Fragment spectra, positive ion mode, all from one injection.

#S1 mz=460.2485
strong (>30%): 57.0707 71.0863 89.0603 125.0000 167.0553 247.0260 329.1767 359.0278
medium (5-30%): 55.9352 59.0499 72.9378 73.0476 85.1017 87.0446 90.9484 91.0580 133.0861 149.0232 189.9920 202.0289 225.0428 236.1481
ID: Low-mass fragments fit 89.0603 C4H9O2+, 87.0446 C4H7O2+, 85.1017 C6H13+, 71.0863 C5H11+, 59.0499 C3H7O+, 57.0707 C4H9+. It comes off at 32.0 min.

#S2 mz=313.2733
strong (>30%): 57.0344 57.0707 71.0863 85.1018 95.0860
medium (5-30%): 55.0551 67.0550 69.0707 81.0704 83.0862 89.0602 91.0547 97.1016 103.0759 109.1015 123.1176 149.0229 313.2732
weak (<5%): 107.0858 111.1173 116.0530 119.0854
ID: Low-mass fragments fit 123.1176 C9H15+, 109.1015 C8H13+, 103.0759 C5H11O2+, 97.1016 C7H13+, 95.0860 C7H11+, 91.0547 C7H7+, 89.0602 C4H9O2+, 85.1018 C6H13+, 83.0862 C6H11+, 81.0704 C6H9+, 71.0863 C5H11+, 69.0707 C5H9+, 67.0550 C5H7+, 55.0551 C4H7+. It comes off at 32.0 min.

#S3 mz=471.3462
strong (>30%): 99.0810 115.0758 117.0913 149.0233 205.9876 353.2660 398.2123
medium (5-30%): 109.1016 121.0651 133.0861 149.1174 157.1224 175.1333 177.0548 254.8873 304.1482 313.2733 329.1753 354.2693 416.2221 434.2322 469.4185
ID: Low-mass fragments fit 121.0651 C8H9O+, 117.0913 C6H13O2+, 115.0758 C6H11O2+, 109.1016 C8H13+, 99.0810 C6H11O+. It comes off at 32.0 min.

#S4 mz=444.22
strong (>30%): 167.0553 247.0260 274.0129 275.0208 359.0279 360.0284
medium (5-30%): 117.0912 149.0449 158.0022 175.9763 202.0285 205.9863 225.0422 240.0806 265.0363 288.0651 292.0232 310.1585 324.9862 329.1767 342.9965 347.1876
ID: Low-mass fragments fit 117.0912 C6H13O2+. It comes off at 32.0 min.

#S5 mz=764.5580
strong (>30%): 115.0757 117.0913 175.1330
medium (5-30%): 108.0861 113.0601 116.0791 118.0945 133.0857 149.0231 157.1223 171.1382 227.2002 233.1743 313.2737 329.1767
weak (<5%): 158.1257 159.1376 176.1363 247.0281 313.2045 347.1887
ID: Low-mass fragments fit 117.0913 C6H13O2+, 115.0757 C6H11O2+, 113.0601 C6H9O2+. It comes off at 32.0 min.

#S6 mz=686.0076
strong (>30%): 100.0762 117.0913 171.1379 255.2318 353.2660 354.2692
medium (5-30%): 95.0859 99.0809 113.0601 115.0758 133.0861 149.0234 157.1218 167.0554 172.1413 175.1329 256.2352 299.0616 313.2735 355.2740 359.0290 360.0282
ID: Low-mass fragments fit 117.0913 C6H13O2+, 115.0758 C6H11O2+, 113.0601 C6H9O2+, 100.0762 C5H10NO+, 99.0809 C6H11O+, 95.0859 C7H11+. It comes off at 32.0 min.

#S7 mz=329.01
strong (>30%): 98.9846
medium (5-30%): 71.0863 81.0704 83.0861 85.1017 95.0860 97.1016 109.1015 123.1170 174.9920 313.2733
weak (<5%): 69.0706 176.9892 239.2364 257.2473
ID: Low-mass fragments fit 123.1170 C9H15+, 109.1015 C8H13+, 97.1016 C7H13+, 95.0860 C7H11+, 85.1017 C6H13+, 83.0861 C6H11+, 81.0704 C6H9+, 71.0863 C5H11+. It comes off at 32.0 min.

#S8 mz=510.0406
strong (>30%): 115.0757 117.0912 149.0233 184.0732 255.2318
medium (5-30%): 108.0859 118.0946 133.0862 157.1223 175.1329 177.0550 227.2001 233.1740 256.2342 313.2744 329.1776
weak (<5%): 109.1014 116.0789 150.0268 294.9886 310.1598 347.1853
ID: Low-mass fragments fit 117.0912 C6H13O2+, 115.0757 C6H11O2+. It comes off at 32.0 min.

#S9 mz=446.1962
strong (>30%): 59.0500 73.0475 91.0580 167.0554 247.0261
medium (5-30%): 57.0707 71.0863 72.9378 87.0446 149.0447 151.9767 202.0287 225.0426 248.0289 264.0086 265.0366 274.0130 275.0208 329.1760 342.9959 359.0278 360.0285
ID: Low-mass fragments fit 87.0446 C4H7O2+, 71.0863 C5H11+, 59.0500 C3H7O+. It comes off at 32.0 min.

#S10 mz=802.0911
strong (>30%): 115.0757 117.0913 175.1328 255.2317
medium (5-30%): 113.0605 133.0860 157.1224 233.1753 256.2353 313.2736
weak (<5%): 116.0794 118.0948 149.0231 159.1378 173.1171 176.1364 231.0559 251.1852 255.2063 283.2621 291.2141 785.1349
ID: Low-mass fragments fit 117.0913 C6H13O2+, 115.0757 C6H11O2+, 113.0605 C6H9O2+. It comes off at 32.0 min.

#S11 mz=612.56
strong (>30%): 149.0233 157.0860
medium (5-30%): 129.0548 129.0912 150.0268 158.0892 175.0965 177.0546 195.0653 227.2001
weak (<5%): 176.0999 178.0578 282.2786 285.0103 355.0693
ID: Low-mass fragments fit 129.0912 C7H13O2+, 129.0548 C6H9O3+. It comes off at 32.0 min.

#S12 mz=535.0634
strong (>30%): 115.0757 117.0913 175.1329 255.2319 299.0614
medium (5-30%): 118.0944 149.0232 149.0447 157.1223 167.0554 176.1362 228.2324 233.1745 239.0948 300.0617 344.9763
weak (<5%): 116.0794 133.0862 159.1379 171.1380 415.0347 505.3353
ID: Low-mass fragments fit 117.0913 C6H13O2+, 115.0757 C6H11O2+. It comes off at 32.0 min.

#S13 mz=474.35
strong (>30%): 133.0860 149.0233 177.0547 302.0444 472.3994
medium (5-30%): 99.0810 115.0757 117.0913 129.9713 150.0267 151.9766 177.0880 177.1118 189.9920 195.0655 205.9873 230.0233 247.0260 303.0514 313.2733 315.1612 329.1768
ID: Low-mass fragments fit 117.0913 C6H13O2+, 115.0757 C6H11O2+, 99.0810 C6H11O+. It comes off at 32.0 min.

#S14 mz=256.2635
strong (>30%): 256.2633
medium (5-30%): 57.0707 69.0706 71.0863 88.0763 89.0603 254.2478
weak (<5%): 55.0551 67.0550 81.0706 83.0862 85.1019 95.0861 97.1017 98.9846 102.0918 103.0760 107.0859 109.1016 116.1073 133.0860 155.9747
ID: Low-mass fragments fit 116.1073 C6H14NO+, 102.0918 C5H12NO+, 97.1017 C7H13+, 88.0763 C4H10NO+, 85.1019 C6H13+, 83.0862 C6H11+, 71.0863 C5H11+, 69.0706 C5H9+. It comes off at 32.0 min.

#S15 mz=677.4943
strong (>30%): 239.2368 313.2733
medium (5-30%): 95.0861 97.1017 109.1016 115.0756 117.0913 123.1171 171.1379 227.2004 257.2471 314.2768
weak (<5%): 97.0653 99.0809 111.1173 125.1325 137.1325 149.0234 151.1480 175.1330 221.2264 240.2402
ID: Low-mass fragments fit 123.1171 C9H15+, 117.0913 C6H13O2+, 115.0756 C6H11O2+, 109.1016 C8H13+, 97.1017 C7H13+, 95.0861 C7H11+. It comes off at 32.0 min.

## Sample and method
Organism: Theonella swinhoei
Instrument: Q Exactive
This injection: strain: yellow chemotype; material: whole sponge
Dataset: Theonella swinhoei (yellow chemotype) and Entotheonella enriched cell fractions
